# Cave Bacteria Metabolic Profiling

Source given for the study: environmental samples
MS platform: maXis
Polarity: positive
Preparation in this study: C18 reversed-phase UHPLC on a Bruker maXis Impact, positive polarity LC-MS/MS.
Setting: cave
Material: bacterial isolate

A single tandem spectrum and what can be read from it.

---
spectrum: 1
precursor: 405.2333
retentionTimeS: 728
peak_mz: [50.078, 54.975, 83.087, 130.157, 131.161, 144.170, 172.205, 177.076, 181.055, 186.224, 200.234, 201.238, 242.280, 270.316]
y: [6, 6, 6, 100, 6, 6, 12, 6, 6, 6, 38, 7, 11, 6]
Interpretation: By mass alone: 172.205 C11H26N+, 130.157 C8H20N+, 83.087 C6H11+. No formula scored well. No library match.
